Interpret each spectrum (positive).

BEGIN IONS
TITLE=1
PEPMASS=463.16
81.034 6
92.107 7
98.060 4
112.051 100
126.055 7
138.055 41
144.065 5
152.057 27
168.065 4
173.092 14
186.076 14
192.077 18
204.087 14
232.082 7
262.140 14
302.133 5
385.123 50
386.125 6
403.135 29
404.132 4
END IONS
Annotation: Fragments with one fitting formula: 173.092 C7H13N2O3+, 126.055 C6H8NO2+, 112.051 C4H6N3O+, 81.034 C5H5O+. Observed at 5.3 min.

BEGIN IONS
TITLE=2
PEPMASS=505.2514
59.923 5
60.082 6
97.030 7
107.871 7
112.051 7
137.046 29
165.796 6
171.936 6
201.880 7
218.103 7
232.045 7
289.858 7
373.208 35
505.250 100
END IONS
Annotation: Fragments with one fitting formula: 137.046 C5H5N4O+, 112.051 C4H6N3O+. Observed at 5.4 min.

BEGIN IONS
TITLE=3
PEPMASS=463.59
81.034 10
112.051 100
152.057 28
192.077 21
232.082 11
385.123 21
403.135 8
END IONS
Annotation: Fragments with one fitting formula: 112.051 C4H6N3O+, 81.034 C5H5O+. Observed at 5.3 min.

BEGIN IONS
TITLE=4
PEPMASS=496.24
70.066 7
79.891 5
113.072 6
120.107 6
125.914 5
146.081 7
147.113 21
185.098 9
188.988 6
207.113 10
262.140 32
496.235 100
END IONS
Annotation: Fragments with one fitting formula: 147.113 C6H15N2O2+, 146.081 C6H12NO3+, 113.072 C5H9N2O+. Observed at 5.2 min.

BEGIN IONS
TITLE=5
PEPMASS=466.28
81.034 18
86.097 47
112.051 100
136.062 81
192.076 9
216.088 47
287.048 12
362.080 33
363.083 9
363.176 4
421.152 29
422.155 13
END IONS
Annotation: Fragments with one fitting formula: 136.062 C5H6N5+, 112.051 C4H6N3O+, 86.097 C5H12N+, 81.034 C5H5O+. Often a marker: 136.062 (protonated adenine), 86.097 (leucine or isoleucine immonium); isomers are possible. Observed at 5.4 min.

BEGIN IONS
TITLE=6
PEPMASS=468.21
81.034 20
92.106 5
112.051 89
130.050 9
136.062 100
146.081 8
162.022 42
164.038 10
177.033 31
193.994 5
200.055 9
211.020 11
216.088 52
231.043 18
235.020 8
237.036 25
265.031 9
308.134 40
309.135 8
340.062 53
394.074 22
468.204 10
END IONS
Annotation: Fragments with one fitting formula: 136.062 C5H6N5+, 130.050 C5H8NO3+, 112.051 C4H6N3O+, 81.034 C5H5O+. Often a marker: 136.062 (protonated adenine); isomers are possible. Observed at 5.4 min.

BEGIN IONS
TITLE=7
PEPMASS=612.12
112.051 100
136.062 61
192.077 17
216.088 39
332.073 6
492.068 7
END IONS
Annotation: Fragments with one fitting formula: 136.062 C5H6N5+, 112.051 C4H6N3O+. Often a marker: 136.062 (protonated adenine); isomers are possible. Observed at 5.4 min.

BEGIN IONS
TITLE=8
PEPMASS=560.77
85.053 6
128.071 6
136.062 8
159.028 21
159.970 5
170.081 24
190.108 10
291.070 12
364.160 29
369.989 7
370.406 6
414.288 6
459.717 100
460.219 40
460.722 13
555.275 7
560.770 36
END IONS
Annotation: Fragments with one fitting formula: 136.062 C5H6N5+, 128.071 C6H10NO2+. Observed at 5.2 min.

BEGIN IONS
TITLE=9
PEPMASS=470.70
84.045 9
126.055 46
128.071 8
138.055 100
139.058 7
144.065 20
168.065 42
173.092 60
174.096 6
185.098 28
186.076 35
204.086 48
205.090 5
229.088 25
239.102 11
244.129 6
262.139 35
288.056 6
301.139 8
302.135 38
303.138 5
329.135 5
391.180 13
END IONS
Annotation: Fragments with one fitting formula: 144.065 C6H10NO3+, 128.071 C6H10NO2+, 126.055 C6H8NO2+, 84.045 C4H6NO+. Observed at 5.3 min.

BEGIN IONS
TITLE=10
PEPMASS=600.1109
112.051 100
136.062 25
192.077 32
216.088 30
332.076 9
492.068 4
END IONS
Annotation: Fragments with one fitting formula: 136.062 C5H6N5+, 112.051 C4H6N3O+. Often a marker: 136.062 (protonated adenine); isomers are possible. Observed at 5.3 min.

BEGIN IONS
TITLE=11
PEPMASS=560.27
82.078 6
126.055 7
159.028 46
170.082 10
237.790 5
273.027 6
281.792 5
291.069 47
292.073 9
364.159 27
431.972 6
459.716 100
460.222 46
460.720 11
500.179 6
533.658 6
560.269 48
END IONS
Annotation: Fragments with one fitting formula: 170.082 C8H12NO3+, 126.055 C6H8NO2+. Observed at 5.2 min.

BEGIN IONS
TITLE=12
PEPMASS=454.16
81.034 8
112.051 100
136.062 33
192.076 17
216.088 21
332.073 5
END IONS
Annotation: Fragments with one fitting formula: 112.051 C4H6N3O+, 81.034 C5H5O+. Observed at 5.2 min.

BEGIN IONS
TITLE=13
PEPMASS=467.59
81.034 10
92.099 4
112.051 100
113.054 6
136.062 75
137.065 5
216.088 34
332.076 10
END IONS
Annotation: Fragments with one fitting formula: 112.051 C4H6N3O+, 81.034 C5H5O+. Observed at 5.3 min.

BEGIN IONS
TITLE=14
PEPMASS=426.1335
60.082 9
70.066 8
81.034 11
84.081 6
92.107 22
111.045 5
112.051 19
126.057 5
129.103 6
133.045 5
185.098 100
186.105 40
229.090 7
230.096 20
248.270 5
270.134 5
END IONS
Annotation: Fragments with one fitting formula: 84.081 C5H10N+, 81.034 C5H5O+. Observed at 5.4 min.

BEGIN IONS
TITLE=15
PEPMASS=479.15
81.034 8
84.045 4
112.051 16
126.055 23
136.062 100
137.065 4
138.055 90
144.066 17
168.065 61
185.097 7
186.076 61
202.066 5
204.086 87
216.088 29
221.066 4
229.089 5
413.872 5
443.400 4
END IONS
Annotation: Fragments with one fitting formula: 144.066 C6H10NO3+, 126.055 C6H8NO2+, 112.051 C4H6N3O+, 81.034 C5H5O+. Observed at 5.4 min.

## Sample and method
Organism or sample type: Theonella swinhoei
Mass spectrometer: Q Exactive
Preparation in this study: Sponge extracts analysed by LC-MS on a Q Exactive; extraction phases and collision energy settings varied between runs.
Material: sponge tissue
Data set: Theonella swinhoei (white chemotype)
